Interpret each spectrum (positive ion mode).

dict(title="F1", charge="1+", precursor_mz=462.3423, mz=[86.096, 104.107, 105.110, 132.102, 462.343], intensity=[4, 100, 5, 28, 38], label=["", "C5H14NO+", "", "C6H14NO2+", "precursor"])
[M+H]+ of C24H47NO7; a weak lead is LDGCC 14:0, CCCCCCCCCCCCCC(=O)OCC(O)COC(OCC[N+](C)(C)C)C(=O)[O-] or something close to it. (p = 0.63). It comes off at 16.2 min.
Chance of each structure for C24H47NO7 [M+H]+: LDGCC 14:0, CCCCCCCCCCCCCC(=O)OCC(O)COC(OCC[N+](C)(C)C)C(=O)[O-] 0.63; none of these 0.37

dict(title="F2", charge="1+", precursor_mz=251.1640, mz=[57.070, 139.039, 195.102, 251.164], intensity=[9, 12, 100, 62], label=["C4H9+", "C7H7O3+", "C11H15O3+ (loss of C4H8)", "precursor"])
[M+H]+ of C15H22O3; best candidate, uncertain: 3,5-Di-Tert-Butyl-4-Hydroxybenzoic Acid, CC(C)(C)c1cc(C(=O)O)cc(C(C)(C)C)c1O. (p = 0.57). It comes off at 16.7 min.
Chance of each structure for C15H22O3 [M+H]+: 3,5-Di-Tert-Butyl-4-Hydroxybenzoic Acid, CC(C)(C)c1cc(C(=O)O)cc(C(C)(C)C)c1O 0.57; none of these 0.43

dict(title="F3", charge="1+", precursor_mz=673.2498, mz=[254.107, 255.110, 257.130, 267.113, 268.116, 269.123, 285.123, 286.127, 479.259, 499.198, 500.221, 507.254, 511.234, 513.229, 514.222, 523.250, 524.255, 525.268, 540.222, 541.263, 542.269, 551.247, 557.223, 569.260, 585.255, 586.170, 586.265, 613.255], intensity=[14, 17, 13, 39, 37, 14, 34, 16, 13, 41, 17, 18, 25, 34, 39, 18, 11, 18, 20, 39, 11, 44, 11, 26, 17, 14, 100, 38], label=["", "C12H17NO5+•", "", "C16H15N2O2+", "C11H16N4O4+•", "", "C16H17N2O3+", "", "C33H35O3+", "C28H27N4O5+", "", "", "", "C33H29N4O2+", "C31H32NO6+", "", "", "", "C29H34NO9+", "", "", "", "C27H33N4O9+", "", "", "C32H28NO10+ (loss of C3H9N3)", "", ""])
Likely formula C35H36N4O10 ([M+H]+, ion C35H37N4O10+). This scan alone may not settle the call. (p = 0.76). It comes off at 16.2 min.

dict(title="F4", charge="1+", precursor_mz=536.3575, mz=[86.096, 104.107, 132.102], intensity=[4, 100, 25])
Candidate ion formulas, none certain: C30H50NO7+ 0.85. Under C30H50NO7+: peaks explained: 132.102 C6H14NO2+, 104.107 C5H14NO+, 86.096 C5H12N+. It comes off at 16.6 min.

dict(title="F5", charge="1+", precursor_mz=671.2706, mz=[206.045, 212.107, 220.061, 239.118, 241.134, 254.105, 255.111, 267.113, 268.116, 284.116, 285.123, 286.126, 339.098, 340.103, 353.113, 413.134], intensity=[3, 11, 4, 7, 7, 36, 7, 100, 14, 17, 28, 3, 15, 5, 6, 4], label=["", "C14H14NO+", "", "C15H15N2O+", "C15H17N2O+", "C15H14N2O2+•", "", "C16H15N2O2+", "", "C16H16N2O3+•", "C16H17N2O3+", "", "C18H15N2O5+", "", "C19H17N2O5+", ""])
Best ion formula, uncertain: C36H39N4O9+. (p = 0.58). It comes off at 16.5 min.

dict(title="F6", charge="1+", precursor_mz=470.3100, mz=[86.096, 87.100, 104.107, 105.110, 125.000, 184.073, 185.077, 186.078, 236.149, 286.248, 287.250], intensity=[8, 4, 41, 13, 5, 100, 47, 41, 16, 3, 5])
Low-mass fragments fit 104.107 C5H14NO+, 86.096 C5H12N+. Possible markers: 104.107 (choline). It comes off at 16.7 min.

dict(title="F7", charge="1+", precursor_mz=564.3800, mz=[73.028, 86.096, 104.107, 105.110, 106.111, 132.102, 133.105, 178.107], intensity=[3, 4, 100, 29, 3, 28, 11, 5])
Low-mass fragments fit 132.102 C6H14NO2+, 104.107 C5H14NO+. Possible markers: 104.107 (choline). It comes off at 17.0 min.

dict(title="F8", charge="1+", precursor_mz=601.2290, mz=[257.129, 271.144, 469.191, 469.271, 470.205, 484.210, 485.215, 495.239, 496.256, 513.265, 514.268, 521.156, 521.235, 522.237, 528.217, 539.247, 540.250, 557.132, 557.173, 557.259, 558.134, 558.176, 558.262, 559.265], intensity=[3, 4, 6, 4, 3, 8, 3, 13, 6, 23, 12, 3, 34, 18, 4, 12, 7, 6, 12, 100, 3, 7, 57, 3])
Best ion formula, uncertain: C32H33N4O8+. This scan alone may not settle the call. Some main peaks are unassigned, so the spectrum may be mixed. It comes off at 16.1 min.

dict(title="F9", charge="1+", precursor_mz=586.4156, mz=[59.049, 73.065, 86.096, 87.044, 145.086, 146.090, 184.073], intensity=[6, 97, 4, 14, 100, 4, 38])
Low-mass fragments fit 145.086 C7H13O3+, 87.044 C4H7O2+, 73.065 C4H9O+, 59.049 C3H7O+. It comes off at 16.9 min.

dict(title="F10", charge="1+", precursor_mz=655.2394, mz=[447.221, 475.213, 476.218, 477.229, 493.223, 502.199, 503.207, 506.236, 507.239, 508.156, 508.185, 508.248, 509.236, 510.224, 520.216, 523.234, 524.240, 533.232, 534.226, 535.241, 537.213, 538.216, 550.225, 551.230, 568.231, 569.251, 595.239], intensity=[4, 5, 3, 10, 8, 4, 5, 3, 18, 4, 4, 100, 19, 6, 3, 16, 10, 12, 20, 8, 40, 8, 4, 8, 17, 4, 10], label=["", "C30H27N4O2+", "", "C30H29N4O2+", "", "", "", "", "", "", "", "C33H34NO4+", "", "", "", "C31H31N4O4+", "", "C33H31N3O4+•", "", "", "", "", "", "C32H31N4O5+", "C32H32N4O6+•", "", ""])
Best ion formula, uncertain: C35H35N4O9+. Another ion of the same compound would help confirm this. (p = 0.50). It comes off at 16.4 min.

dict(title="F11", charge="1+", precursor_mz=454.3734, mz=[69.070, 83.085, 89.060, 97.101, 104.107, 107.070, 109.101, 111.117, 133.086, 151.096, 177.112, 195.122, 239.149], intensity=[7, 9, 86, 16, 4, 6, 3, 24, 100, 13, 14, 9, 68], label=["C5H9+", "C6H11+", "C4H9O2+", "C7H13+", "", "C4H11O3+", "", "C8H15+", "C6H13O3+", "C6H15O4+", "C8H17O4+", "C8H19O5+", "C10H23O6+"])
[M+NH4]+ of C23H48O7; a weak lead is CCCCCCCCCCCOCCOCCOCCOCCOCCOCCO or something close to it. (p = 0.53). It comes off at 17.1 min.

dict(title="F12", charge="1+", precursor_mz=629.2602, mz=[122.071, 184.073, 257.129, 341.148, 439.212, 440.218, 469.188, 483.203, 484.209, 494.231, 497.218, 511.234, 512.241, 513.244, 525.250, 541.296, 553.246, 555.223, 556.162, 556.231, 557.235, 569.257, 570.244, 583.274, 584.278, 585.198, 585.289, 586.293], intensity=[11, 12, 14, 6, 26, 11, 11, 39, 24, 6, 11, 14, 35, 11, 9, 8, 9, 15, 8, 92, 31, 22, 11, 37, 15, 10, 100, 35], label=["C6H8N3+", "C9H12O4+•", "C15H17N2O2+", "", "", "", "", "C28H27N4O4+", "", "", "C29H29N4O4+", "C30H31N4O4+", "", "", "C31H33N4O4+", "", "", "C31H31N4O6+ (loss of C3H6O2)", "", "", "", "", "", "", "", "C31H29N4O8+ (loss of C3H8)", "", ""])
Likely formula C34H36N4O8 ([M+H]+, ion C34H37N4O8+). This scan alone may not settle the call. (p = 0.91). It comes off at 16.3 min.

dict(title="F13", charge="1+", precursor_mz=197.1537, mz=[57.070, 127.075, 141.091, 179.107, 197.154], intensity=[11, 4, 100, 6, 83], label=["C4H9+", "C7H11O2+ (loss of C5H10)", "C8H13O2+ (loss of C4H8)", "", "precursor"])
Likely formula C12H20O2 ([M+H]+, ion C12H21O2+). (p = 0.89). It comes off at 16.8 min.

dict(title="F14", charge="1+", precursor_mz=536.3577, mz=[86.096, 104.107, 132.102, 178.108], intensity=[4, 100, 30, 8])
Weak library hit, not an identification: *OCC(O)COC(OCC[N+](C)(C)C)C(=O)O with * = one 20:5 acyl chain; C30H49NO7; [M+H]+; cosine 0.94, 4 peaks. Candidate ion formulas, none certain: C30H50NO7+ 0.89. Under C30H50NO7+: main product ions: 178.108 C7H16NO4+, 132.102 C6H14NO2+, 104.107 C5H14NO+. It comes off at 16.1 min.

dict(title="F15", charge="1+", precursor_mz=659.2709, mz=[404.197, 456.250, 485.219, 486.223, 499.234, 500.241, 501.245, 511.248, 512.255, 526.237, 527.268, 528.271, 537.250, 538.270, 541.246, 543.240, 555.277, 556.267, 557.257, 560.264, 571.274, 572.193, 572.282, 573.286, 581.260, 599.273, 600.277, 615.289], intensity=[31, 9, 47, 22, 41, 51, 8, 26, 10, 20, 44, 19, 35, 13, 19, 10, 37, 12, 9, 9, 16, 12, 100, 23, 18, 52, 20, 8], label=["C24H26N3O3+", "", "C28H29N4O4+", "", "", "", "", "", "C31H34N3O4+", "C34H30N4O2+•", "C33H37NO5+•", "", "C32H33N4O4+", "C33H36N3O4+", "", "C34H31N4O3+", "", "C32H36N4O5+•", "", "C33H38NO7+ (loss of C2HN3O2)", "", "C32H30NO9+ (loss of C3H9N3)", "", "", "", "", "", ""])
Likely formula C35H38N4O9 ([M+H]+, ion C35H39N4O9+). This scan alone may not settle the call. (p = 0.71). It comes off at 16.6 min.

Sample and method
Source given for the study: environmental samples
MS platform: Q Exactive
Preparation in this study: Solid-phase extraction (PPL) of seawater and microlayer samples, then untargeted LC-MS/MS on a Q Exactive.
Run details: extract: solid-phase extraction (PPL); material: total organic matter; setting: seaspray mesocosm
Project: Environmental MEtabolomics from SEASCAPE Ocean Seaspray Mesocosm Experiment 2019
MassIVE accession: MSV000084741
